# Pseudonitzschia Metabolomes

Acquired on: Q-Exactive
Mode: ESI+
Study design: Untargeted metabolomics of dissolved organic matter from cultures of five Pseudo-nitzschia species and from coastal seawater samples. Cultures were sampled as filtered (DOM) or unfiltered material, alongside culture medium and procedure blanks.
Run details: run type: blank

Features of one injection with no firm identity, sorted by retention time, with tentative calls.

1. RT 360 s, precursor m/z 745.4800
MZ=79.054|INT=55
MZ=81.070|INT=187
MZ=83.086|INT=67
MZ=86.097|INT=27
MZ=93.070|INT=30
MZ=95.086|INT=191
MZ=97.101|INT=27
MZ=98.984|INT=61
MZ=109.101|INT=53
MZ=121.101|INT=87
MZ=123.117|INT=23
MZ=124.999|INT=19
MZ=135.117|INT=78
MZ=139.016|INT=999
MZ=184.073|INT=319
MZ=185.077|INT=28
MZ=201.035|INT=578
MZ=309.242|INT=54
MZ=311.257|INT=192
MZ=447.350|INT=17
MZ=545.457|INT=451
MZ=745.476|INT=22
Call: Low-mass fragments fit 135.117 C10H15+, 121.101 C9H13+, 109.101 C8H13+, 95.086 C7H11+, 83.086 C6H11+, 81.070 C6H9+, 79.054 C6H7+.

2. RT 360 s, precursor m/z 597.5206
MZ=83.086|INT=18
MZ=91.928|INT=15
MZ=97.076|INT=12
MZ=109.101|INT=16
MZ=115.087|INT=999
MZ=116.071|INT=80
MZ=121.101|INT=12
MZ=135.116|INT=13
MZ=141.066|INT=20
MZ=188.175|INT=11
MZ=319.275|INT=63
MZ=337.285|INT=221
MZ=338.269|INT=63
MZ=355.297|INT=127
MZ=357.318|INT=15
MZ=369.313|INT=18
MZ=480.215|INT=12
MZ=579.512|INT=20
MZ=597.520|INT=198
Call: Ion C35H69N2O5+, likely [M+H]+ of C35H68N2O5; structure open. Estimated probability 0.98.
Peak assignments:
  115.087 = C5H11N2O+
  116.071 = C5H10NO2+
  319.275 = C20H35N2O+
  337.285 = C20H37N2O2+
  338.269 = C20H36NO3+
  355.297 = C20H39N2O3+
  597.520 = C35H69N2O5+ (precursor)
Chance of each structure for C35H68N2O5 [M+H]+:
  CCCCCCCCCCCCC(CC(=O)NC(CCCN)C(=O)O)OC(=O)CCCCCCCCCCCC(C)C (in silico) (0.07)
  CC(C)CCCCCCCCCCCC(=O)OC(CCCCCCCCCC(C)C)CC(=O)NC(CCCN)C(=O)O (in silico) (0.05)
  none of these (0.88)

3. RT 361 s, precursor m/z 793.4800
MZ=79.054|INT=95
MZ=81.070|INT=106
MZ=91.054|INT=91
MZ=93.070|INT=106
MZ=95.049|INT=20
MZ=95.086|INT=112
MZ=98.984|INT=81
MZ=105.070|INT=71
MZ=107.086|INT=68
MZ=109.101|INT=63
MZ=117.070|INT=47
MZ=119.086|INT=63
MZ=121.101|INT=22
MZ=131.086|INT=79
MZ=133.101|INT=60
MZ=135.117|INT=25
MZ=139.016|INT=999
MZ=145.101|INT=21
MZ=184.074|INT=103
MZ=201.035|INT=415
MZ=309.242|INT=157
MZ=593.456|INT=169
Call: Low-mass fragments fit 133.101 C10H13+, 131.086 C10H11+, 119.086 C9H11+, 109.101 C8H13+, 107.086 C8H11+, 105.070 C8H9+, 95.086 C7H11+, 93.070 C7H9+, 91.054 C7H7+, 81.070 C6H9+, 79.054 C6H7+.

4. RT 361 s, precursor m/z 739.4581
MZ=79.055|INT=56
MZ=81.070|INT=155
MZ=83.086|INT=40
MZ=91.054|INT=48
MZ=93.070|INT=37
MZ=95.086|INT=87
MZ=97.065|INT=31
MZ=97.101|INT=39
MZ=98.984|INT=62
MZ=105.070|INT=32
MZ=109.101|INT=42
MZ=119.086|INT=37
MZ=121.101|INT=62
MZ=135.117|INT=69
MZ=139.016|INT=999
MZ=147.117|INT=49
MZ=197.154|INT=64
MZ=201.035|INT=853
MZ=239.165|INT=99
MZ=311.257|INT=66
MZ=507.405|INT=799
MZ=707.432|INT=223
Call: Mass differences fit CH4O to 707.432. Low-mass fragments fit 135.117 C10H15+, 121.101 C9H13+, 95.086 C7H11+, 81.070 C6H9+, 79.055 C6H7+.

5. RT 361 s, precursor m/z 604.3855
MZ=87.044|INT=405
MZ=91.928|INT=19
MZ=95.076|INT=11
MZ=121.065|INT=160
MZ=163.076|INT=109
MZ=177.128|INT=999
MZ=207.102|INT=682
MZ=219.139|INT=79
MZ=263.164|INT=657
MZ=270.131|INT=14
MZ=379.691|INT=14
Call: Likely Cc1cc(CCC(=O)OCCOCCOCCOC(=O)CCc2cc(C)c(O)c(C(C)(C)C)c2)cc(C(C)(C)C)c1O (C34H50O8, [M+NH4]+). Estimated probability 0.85.
Peak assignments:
  87.044 = C4H7O2+
  121.065 = C8H9O+
  163.076 = C10H11O2+
  177.128 = C12H17O+ from *Cc1cc(C)c(O)c(C(C)(C)C)c1
  207.102 = C12H15O3+
  219.139 = C14H19O2+ from *C(=O)CCc1cc(C)c(O)c(C(C)(C)C)c1
  263.164 = C16H23O3+ from *CCOC(=O)CCc1cc(C)c(O)c(C(C)(C)C)c1
Chance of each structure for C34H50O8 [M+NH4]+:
  Cc1cc(CCC(=O)OCCOCCOCCOC(=O)CCc2cc(C)c(O)c(C(C)(C)C)c2)cc(C(C)(C)C)c1O (0.85)
  none of these (0.15)

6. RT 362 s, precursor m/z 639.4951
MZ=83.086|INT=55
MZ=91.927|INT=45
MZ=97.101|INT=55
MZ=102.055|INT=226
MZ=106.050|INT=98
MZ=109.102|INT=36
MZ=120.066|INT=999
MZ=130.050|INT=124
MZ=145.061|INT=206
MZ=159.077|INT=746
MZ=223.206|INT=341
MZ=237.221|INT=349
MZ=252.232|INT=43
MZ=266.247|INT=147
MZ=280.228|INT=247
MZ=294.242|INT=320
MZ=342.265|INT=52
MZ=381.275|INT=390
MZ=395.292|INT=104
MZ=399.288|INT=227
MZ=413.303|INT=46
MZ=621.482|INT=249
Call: [M+H]+ of C36H66N2O7; a weak lead is CC(C)CCCCCCCC=CCCC(=O)OC(CCCCCCCCCCC(C)C)CC(=O)NCC(=O)NC(CO)C(=O)O or something close to it. Class: Carboxylic acids and derivatives. Estimated probability 0.51.
Peak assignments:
  83.086 = C6H11+
  97.101 = C7H13+
  102.055 = C4H8NO2+
  106.050 = C3H8NO3+
  120.066 = C4H10NO3+
  130.050 = C5H8NO3+
  145.061 = C5H9N2O3+
  159.077 = C6H11N2O3+
  223.206 = C15H27O+
  237.221 = C16H29O+
  252.232 = C16H30NO+
  266.247 = C17H32NO+
  280.228 = C17H30NO2+
  342.265 = C19H36NO4+
  381.275 = C21H37N2O4+
  395.292 = C22H39N2O4+
Chance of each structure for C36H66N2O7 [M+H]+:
  CC(C)CCCCCCCC=CCCC(=O)OC(CCCCCCCCCCC(C)C)CC(=O)NCC(=O)NC(CO)C(=O)O (0.40)
  COC(=O)C(CO)NC(=O)CNC(=O)CC(CCCCCCCCCC(C)C)OC(=O)CCC=CCCCCCCCC(C)C (in silico) (0.09)
  CCCCCC=CCCCCCCCC(=O)OC(CCCCCCCC)CCCCCCC(=O)NCC(=O)NC(CO)C(=O)O (0.07)
  none of these (0.44)

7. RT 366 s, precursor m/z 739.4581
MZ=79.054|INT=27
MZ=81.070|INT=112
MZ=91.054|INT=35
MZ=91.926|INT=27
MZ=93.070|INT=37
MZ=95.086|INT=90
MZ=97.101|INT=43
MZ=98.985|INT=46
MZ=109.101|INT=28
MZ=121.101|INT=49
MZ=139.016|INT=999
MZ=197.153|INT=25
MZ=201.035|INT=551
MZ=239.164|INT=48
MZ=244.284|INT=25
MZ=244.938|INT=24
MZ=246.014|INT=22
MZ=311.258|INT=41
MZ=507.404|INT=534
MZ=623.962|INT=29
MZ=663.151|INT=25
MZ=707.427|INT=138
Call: Low-mass fragments fit 95.086 C7H11+, 81.070 C6H9+.

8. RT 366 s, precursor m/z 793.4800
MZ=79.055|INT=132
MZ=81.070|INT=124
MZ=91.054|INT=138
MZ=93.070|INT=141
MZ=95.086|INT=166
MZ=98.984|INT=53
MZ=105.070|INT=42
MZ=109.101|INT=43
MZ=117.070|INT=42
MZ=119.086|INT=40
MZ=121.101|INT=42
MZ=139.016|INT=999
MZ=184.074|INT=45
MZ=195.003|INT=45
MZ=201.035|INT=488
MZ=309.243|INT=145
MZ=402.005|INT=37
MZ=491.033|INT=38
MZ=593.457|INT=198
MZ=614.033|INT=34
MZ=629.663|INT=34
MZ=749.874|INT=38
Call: Low-mass fragments fit 95.086 C7H11+, 93.070 C7H9+, 91.054 C7H7+, 81.070 C6H9+, 79.055 C6H7+.

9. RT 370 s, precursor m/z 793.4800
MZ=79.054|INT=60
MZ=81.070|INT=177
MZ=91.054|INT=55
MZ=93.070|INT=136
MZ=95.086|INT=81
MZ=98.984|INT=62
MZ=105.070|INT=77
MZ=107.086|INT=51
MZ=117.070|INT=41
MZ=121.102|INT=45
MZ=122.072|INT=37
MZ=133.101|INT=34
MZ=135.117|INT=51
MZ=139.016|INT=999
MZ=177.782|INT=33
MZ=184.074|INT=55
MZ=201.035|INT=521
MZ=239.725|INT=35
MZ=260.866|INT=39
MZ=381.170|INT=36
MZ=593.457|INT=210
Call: Low-mass fragments fit 135.117 C10H15+, 107.086 C8H11+, 105.070 C8H9+, 95.086 C7H11+, 93.070 C7H9+, 91.054 C7H7+, 81.070 C6H9+, 79.054 C6H7+.

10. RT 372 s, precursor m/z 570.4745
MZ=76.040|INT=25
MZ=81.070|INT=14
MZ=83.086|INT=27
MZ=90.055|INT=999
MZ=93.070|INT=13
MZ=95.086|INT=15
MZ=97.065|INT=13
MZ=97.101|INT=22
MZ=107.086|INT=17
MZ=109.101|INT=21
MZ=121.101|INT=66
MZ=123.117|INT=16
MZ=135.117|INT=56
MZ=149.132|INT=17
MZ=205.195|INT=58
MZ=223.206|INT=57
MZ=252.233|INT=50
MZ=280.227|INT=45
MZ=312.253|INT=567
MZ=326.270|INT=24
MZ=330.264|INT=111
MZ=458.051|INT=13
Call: Ion C33H64NO6+, likely [M+H]+ of C33H63NO6; structure open. Class: Carboxylic acids and derivatives. Estimated probability 0.85.
Peak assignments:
  90.055 = C3H8NO2+
  121.101 = C9H13+
  135.117 = C10H15+
  205.195 = C15H25+
  223.206 = C15H27O+
  252.233 = C16H30NO+
  280.227 = C17H30NO2+
  312.253 = C18H34NO3+
  330.264 = C18H36NO4+
Chance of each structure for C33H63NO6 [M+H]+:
  COC(=O)CNC(=O)CC(CCCCCCCCCC(C)C)OC(=O)CC(O)CCCCCCCCCC(C)C (in silico) (0.14)
  CC(C)CCCCCCCCCCC(CC(=O)NCC(=O)O)OC(=O)CC(O)CCCCCCCCCC(C)C (in silico) (0.03)
  none of these (0.83)

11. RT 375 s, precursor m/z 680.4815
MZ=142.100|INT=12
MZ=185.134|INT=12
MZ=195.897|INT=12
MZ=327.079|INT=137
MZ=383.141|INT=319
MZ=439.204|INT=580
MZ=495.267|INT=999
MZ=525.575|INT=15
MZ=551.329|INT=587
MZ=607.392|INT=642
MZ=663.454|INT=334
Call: Likely Tris(2,4-di-tert-butylphenyl)phosphate, CC(C)(C)c1ccc(OP(=O)(Oc2ccc(C(C)(C)C)cc2C(C)(C)C)Oc2ccc(C(C)(C)C)cc2C(C)(C)C)c(C(C)(C)C)c1 (C42H63O4P, [M+NH4]+). Estimated probability 0.84.
Peak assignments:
  327.079 = C18H16O4P+
  383.141 = C22H24O4P+
  439.204 = C26H32O4P+
  495.267 = C30H40O4P+
  551.329 = C34H48O4P+
  607.392 = C38H56O4P+ (loss of C4H11N)
  663.454 = C42H64O4P+ (loss of NH3)
Chance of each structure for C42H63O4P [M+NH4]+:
  Tris(2,4-di-tert-butylphenyl)phosphate, CC(C)(C)c1ccc(OP(=O)(Oc2ccc(C(C)(C)C)cc2C(C)(C)C)Oc2ccc(C(C)(C)C)cc2C(C)(C)C)c(C(C)(C)C)c1 (0.84)
  none of these (0.16)

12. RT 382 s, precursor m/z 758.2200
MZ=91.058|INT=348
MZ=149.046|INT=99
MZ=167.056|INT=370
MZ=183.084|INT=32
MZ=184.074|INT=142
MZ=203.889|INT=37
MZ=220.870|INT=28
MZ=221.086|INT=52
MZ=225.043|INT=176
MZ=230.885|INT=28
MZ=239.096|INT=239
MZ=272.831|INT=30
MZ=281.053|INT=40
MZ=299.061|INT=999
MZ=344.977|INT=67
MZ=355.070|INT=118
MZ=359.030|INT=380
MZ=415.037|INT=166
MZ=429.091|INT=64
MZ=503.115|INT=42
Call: Reads as siloxane background ion. Estimated probability 0.95.

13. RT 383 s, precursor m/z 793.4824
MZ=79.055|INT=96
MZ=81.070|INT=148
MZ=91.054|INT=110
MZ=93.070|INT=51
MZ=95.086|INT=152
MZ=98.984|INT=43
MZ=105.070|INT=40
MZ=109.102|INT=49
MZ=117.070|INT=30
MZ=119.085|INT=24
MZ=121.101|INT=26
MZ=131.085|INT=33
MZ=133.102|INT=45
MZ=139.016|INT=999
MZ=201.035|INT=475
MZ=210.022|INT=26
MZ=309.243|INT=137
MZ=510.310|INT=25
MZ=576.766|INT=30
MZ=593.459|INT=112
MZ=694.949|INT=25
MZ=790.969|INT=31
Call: Low-mass fragments fit 95.086 C7H11+, 93.070 C7H9+, 91.054 C7H7+, 81.070 C6H9+, 79.055 C6H7+.

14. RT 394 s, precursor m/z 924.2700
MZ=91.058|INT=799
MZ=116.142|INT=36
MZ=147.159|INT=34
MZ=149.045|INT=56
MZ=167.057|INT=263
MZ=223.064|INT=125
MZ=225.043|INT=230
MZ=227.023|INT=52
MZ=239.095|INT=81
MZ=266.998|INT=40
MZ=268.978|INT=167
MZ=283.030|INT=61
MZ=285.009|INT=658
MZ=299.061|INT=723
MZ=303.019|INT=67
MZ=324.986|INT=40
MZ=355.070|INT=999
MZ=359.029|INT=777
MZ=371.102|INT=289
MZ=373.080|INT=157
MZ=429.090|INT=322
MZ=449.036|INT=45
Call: Reads as siloxane background ion. Estimated probability 0.95.

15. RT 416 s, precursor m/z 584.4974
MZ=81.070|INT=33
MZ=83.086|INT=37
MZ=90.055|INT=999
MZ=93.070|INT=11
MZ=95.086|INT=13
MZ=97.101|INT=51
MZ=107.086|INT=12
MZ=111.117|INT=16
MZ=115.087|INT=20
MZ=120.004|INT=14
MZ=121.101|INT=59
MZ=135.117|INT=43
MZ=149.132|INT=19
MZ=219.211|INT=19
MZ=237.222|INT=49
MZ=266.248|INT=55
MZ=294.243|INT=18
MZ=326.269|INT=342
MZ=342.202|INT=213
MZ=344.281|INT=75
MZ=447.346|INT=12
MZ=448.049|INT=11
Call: Low-mass fragments fit 121.101 C9H13+, 97.101 C7H13+, 90.055 C3H8NO2+.
